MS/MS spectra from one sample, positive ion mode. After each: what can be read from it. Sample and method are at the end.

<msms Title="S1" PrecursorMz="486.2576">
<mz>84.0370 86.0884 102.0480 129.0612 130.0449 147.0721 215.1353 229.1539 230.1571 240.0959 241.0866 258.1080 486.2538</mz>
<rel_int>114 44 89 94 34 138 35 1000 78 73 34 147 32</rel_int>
<ion>"" "" "" "" "" "" "" "C11H21N2O3+" "" "C10H14N3O4+" "" "C10H16N3O5+" "C21H36N5O8+ precursor"</ion>
</msms>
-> Ion formula probably C21H36N5O8+. Confidence 0.78. Elutes at 77 s.

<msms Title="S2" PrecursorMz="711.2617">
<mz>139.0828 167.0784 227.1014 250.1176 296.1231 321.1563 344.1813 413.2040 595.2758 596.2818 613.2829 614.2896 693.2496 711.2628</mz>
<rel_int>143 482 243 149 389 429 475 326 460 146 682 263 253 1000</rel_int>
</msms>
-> Losses from the precursor: H2O to 693.2496, H3PO4 to 613.2829. No confident formula. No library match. Elutes at 78 s.

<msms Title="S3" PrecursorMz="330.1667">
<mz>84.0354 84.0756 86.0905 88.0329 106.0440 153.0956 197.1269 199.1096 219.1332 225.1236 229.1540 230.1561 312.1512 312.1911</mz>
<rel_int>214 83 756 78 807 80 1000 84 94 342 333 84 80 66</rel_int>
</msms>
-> Likely formula C14H23N3O6 ([M+H]+, ion C14H24N3O6+). Much of the strong signal is not assigned to this ion. Elutes at 78 s.

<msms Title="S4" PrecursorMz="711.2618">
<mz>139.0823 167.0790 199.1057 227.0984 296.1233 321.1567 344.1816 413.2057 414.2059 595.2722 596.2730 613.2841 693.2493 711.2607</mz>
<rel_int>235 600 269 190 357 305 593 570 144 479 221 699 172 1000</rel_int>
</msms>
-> Losses from the precursor: H2O to 693.2493, H3PO4 to 613.2841. No confident formula. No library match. Elutes at 79 s.

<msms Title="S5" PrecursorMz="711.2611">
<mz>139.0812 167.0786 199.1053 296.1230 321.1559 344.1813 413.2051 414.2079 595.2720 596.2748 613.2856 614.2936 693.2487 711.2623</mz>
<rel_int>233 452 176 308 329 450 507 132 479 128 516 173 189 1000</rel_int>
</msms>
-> Losses from the precursor: H2O to 693.2487, H3PO4 to 613.2856. No confident formula. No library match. Elutes at 80 s.

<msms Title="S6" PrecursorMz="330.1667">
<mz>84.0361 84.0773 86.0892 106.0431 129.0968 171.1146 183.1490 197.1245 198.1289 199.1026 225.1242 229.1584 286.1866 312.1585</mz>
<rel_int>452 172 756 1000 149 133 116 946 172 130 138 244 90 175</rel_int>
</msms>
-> Ion formula probably C14H24N3O6+. This scan alone may not settle the call. Much of the strong signal is not assigned to this ion. Elutes at 80 s.

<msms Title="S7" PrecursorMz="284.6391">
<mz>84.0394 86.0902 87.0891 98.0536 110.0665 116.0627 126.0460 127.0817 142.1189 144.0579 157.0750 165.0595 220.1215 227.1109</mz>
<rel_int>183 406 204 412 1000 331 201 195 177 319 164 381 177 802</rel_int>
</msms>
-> No confident formula. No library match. Elutes at 82 s.

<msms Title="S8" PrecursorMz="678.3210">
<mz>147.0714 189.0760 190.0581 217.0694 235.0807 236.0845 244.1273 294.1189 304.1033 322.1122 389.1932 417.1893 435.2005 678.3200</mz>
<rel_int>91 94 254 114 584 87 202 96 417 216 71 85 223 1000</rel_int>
<ion>"" "" "" "C9H13O6+" "" "" "" "" "" "" "" "" "" "C29H44N9O10+ precursor"</ion>
</msms>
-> Ion formula probably C29H44N9O10+. Confidence 0.84. Elutes at 85 s.

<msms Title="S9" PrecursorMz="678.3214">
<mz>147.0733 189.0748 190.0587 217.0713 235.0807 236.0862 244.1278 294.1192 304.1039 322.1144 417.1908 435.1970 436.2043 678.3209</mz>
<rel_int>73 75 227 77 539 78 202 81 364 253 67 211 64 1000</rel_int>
<ion>"" "C8H13O5+" "" "" "" "" "C10H18N3O4+" "" "" "" "" "" "" "C29H44N9O10+ precursor"</ion>
</msms>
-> Ion formula probably C29H44N9O10+. Confidence 0.84. Elutes at 86 s.

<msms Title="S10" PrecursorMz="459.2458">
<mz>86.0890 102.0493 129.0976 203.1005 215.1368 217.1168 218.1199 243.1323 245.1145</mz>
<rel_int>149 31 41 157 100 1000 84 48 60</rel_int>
<ion>"" "" "" "C8H15N2O4+" "C10H19N2O3+" "C9H17N2O4+" "" "C11H19N2O4+" ""</ion>
</msms>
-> The ion is C20H35N4O8+. Likely class: Polypeptides. This scan alone may not settle the call. Confidence 0.92. Elutes at 87 s.

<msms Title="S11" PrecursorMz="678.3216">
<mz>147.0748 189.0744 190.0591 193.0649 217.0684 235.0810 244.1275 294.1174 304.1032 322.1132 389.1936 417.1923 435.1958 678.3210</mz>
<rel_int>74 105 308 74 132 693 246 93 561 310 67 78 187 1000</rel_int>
<ion>"" "C8H13O5+" "" "C14H9O+" "" "" "" "" "" "" "" "" "" "C29H44N9O10+ precursor"</ion>
</msms>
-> Ion formula probably C29H44N9O10+. Confidence 0.84. Elutes at 87 s.

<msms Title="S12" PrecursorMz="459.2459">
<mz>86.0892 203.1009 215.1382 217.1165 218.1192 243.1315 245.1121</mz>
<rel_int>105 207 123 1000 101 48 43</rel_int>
<ion>"" "C8H15N2O4+" "C10H19N2O3+" "C9H17N2O4+" "" "C11H19N2O4+" "C10H17N2O5+"</ion>
</msms>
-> The ion is C20H35N4O8+. Likely class: Polypeptides. This scan alone may not settle the call. Confidence 0.92. Elutes at 88 s.

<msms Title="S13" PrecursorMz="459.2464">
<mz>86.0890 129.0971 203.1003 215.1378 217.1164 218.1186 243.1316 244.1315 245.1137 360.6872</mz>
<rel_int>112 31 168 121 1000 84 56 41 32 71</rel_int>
<ion>"" "" "" "C10H19N2O3+" "C9H17N2O4+" "" "C11H19N2O4+" "C15H18NO2+" "" ""</ion>
</msms>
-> Likely formula C20H34N4O8 ([M+H]+, ion C20H35N4O8+). Likely class: Polypeptides. Confidence 0.89. Elutes at 90 s.
Ranked candidates for C20H34N4O8 [M+H]+: CCC(C)C(NC(=O)C(N)CCC(=O)O)C(=O)N1CCCC1C(=O)NC(C(=O)O)C(C)O (in silico) 0.16; CC(C)CC(NC(=O)C(N)CCC(=O)O)C(=O)N1CCCC1C(=O)NC(C(=O)O)C(C)O (in silico) 0.04; not listed 0.80

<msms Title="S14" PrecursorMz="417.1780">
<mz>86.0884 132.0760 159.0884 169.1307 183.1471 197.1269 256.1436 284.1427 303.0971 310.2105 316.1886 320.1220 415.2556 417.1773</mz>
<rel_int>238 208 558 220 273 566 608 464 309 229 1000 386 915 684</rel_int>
<ion>"" "C4H10N3O2+" "" "" "" "C10H17N2O2+" "C15H18N3O+" "" "C15H15N2O5+" "" "C17H24N4O2+•" "C15H18N3O5+ (loss of C5H7NO)" "" "C20H25N4O6+ precursor"</ion>
</msms>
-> [M+H]+ of C20H24N4O6; probably O=C(O)CC(NC(=O)C(Cc1c[nH]c2ccccc12)NC(=O)C1CCCN1)C(=O)O or a near isomer. Confidence 0.74. Elutes at 90 s.
Ranked candidates for C20H24N4O6 [M+H]+: O=C(O)CC(NC(=O)C(Cc1c[nH]c2ccccc12)NC(=O)C1CCCN1)C(=O)O 0.74; not listed 0.26

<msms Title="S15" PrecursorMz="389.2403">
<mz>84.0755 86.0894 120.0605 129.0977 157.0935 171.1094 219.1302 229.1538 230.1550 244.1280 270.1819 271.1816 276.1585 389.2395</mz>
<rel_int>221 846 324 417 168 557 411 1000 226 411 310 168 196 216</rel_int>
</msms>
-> The ion is C17H33N4O6+. This scan alone may not settle the call. Elutes at 90 s.

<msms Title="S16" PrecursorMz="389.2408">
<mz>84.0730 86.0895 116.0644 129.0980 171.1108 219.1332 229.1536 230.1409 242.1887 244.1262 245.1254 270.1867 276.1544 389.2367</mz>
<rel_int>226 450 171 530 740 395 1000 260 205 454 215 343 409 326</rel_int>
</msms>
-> Ion formula probably C17H33N4O6+. This scan alone may not settle the call. Elutes at 91 s.

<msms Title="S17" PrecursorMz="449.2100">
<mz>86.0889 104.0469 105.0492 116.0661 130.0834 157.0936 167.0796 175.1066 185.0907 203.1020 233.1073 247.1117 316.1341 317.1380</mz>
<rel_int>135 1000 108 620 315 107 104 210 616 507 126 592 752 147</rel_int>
<ion>"" "" "" "" "" "" "" "C7H15N2O3+" "C8H13N2O3+" "C8H15N2O4+" "" "C10H19N2O3S+" "" ""</ion>
</msms>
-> Tentatively CSCCC(NC(=O)C(NC(=O)C(N)C(C)O)C(C)O)C(=O)N1CCCC1C(=O)O or a related isomer (C18H32N4O7S, [M+H]+). Likely class: Carboxylic acids and derivatives. Confidence 0.56. Elutes at 92 s.
Ranked candidates for C18H32N4O7S [M+H]+: CSCCC(NC(=O)C(NC(=O)C(N)C(C)O)C(C)O)C(=O)N1CCCC1C(=O)O 0.56; not listed 0.44

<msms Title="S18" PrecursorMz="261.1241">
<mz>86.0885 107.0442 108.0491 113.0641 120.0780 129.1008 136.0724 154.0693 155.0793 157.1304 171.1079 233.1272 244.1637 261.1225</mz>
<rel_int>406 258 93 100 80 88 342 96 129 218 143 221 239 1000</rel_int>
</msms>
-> Ion formula probably C14H17N2O3+. Much of the strong signal is not assigned to this ion. Elutes at 92 s.

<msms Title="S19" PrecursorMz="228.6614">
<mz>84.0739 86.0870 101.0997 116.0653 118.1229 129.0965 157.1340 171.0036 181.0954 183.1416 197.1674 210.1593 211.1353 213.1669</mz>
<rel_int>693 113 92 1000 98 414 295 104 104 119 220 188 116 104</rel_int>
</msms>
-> No confident formula. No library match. Elutes at 93 s.

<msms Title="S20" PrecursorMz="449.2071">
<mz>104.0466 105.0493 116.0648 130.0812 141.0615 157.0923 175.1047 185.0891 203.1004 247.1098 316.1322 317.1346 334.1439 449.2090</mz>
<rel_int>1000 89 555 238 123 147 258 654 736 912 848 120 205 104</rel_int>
<ion>"" "" "" "" "" "" "" "" "" "C10H19N2O3S+" "C13H22N3O4S+" "" "" "C18H33N4O7S+ precursor"</ion>
</msms>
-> Tentatively CSCCC(NC(=O)C(NC(=O)C(N)C(C)O)C(C)O)C(=O)N1CCCC1C(=O)O or a related isomer (C18H32N4O7S, [M+H]+). Likely class: Carboxylic acids and derivatives. Confidence 0.58. Elutes at 93 s.
Ranked candidates for C18H32N4O7S [M+H]+: CSCCC(NC(=O)C(NC(=O)C(N)C(C)O)C(C)O)C(=O)N1CCCC1C(=O)O 0.58; not listed 0.42

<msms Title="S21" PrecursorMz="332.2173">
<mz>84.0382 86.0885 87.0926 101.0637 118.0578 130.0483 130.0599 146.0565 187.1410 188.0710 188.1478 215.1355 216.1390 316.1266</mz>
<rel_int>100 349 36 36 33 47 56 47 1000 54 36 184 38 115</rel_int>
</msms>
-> Likely formula C15H29N3O5 ([M+H]+, ion C15H30N3O5+). Elutes at 95 s.

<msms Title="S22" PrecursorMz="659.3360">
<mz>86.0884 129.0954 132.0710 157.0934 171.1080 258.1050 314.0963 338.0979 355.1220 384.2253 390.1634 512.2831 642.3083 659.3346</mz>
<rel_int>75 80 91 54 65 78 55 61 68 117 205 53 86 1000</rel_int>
<ion>"" "" "" "" "" "" "" "" "" "" "" "" "C27H44N7O11+ (loss of NH3)" "C27H47N8O11+ precursor"</ion>
</msms>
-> Likely formula C27H46N8O11 ([M+H]+, ion C27H47N8O11+). Likely class: Polypeptides. Confidence 0.89. Elutes at 95 s.

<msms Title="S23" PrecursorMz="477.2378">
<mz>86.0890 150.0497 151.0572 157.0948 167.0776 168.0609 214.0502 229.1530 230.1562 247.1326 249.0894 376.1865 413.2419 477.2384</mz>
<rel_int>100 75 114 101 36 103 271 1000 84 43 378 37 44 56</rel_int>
<ion>"" "C3H8N3O4+" "C9H11S+" "" "" "C3H10N3O5+" "" "C11H21N2O3+" "" "C15H19O3+" "" "" "" "C20H37N4O7S+ precursor"</ion>
</msms>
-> Likely formula C20H36N4O7S ([M+H]+, ion C20H37N4O7S+). Likely class: Polypeptides. Confidence 0.89. Elutes at 96 s.
Ranked candidates for C20H36N4O7S [M+H]+: CCC(C)C(NC(=O)C1CCCN1C(=O)C(CCS(C)=O)NC(=O)C(N)C(C)O)C(=O)O (in silico) 0.08; CC(C)CC(NC(=O)C1CCCN1C(=O)C(CCS(C)=O)NC(=O)C(N)C(C)O)C(=O)O (in silico) 0.03; not listed 0.89

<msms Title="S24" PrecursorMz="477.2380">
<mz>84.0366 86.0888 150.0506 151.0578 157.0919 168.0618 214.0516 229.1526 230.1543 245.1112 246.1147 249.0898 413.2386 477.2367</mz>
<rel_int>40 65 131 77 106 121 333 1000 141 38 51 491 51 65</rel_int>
<ion>"" "" "C3H8N3O4+" "C9H11S+" "" "C3H10N3O5+" "C9H12NO3S+" "C11H21N2O3+" "" "" "C11H20NO3S+" "" "" ""</ion>
</msms>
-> Likely formula C20H36N4O7S ([M+H]+, ion C20H37N4O7S+). Confidence 0.89. Elutes at 98 s.
Ranked candidates for C20H36N4O7S [M+H]+: CCC(C)C(NC(=O)C1CCCN1C(=O)C(CCS(C)=O)NC(=O)C(N)C(C)O)C(=O)O (in silico) 0.08; CC(C)CC(NC(=O)C1CCCN1C(=O)C(CCS(C)=O)NC(=O)C(N)C(C)O)C(=O)O (in silico) 0.03; not listed 0.89

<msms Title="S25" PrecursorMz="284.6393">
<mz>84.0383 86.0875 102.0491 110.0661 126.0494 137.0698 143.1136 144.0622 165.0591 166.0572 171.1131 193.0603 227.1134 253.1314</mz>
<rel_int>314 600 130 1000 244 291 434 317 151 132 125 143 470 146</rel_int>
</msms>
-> No confident formula. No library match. Elutes at 99 s.

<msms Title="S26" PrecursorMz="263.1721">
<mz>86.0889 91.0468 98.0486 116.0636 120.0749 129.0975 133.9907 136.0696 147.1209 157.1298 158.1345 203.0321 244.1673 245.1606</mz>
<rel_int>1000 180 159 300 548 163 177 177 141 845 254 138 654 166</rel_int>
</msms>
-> Losses from the precursor: H2O to 245.1606. No confident formula. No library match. Elutes at 99 s.

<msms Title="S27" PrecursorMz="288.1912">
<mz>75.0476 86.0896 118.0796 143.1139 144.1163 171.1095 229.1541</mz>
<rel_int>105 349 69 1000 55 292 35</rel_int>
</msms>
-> Likely formula C13H25N3O4 ([M+H]+, ion C13H26N3O4+). Much of the strong signal is not assigned to this ion. Elutes at 99 s.

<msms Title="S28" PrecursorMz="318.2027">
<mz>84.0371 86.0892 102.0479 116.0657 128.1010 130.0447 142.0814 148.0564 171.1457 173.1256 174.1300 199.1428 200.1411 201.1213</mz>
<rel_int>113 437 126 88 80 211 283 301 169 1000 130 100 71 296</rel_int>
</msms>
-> Ion formula probably C14H28N3O5+. Much of the strong signal is not assigned to this ion. Elutes at 100 s.

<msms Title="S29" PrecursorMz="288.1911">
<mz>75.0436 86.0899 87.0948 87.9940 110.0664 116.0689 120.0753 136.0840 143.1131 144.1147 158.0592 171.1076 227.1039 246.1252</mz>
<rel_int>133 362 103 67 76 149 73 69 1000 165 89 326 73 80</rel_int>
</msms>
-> Likely formula C13H25N3O4 ([M+H]+, ion C13H26N3O4+). Much of the strong signal is not assigned to this ion. Elutes at 100 s.

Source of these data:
Study organism: Homo sapiens
Instrument: maXis
Strain: Staphylococcus epidermidis NIH04008
Material: culture supernatant
Setting: aerobic
Method: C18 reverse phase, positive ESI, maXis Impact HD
Medium: tryptic soy broth
Extract: SPE, 100% methanol elution
Dataset: HMP cultures full set
Tags: bacteria, cultures, gut
Repository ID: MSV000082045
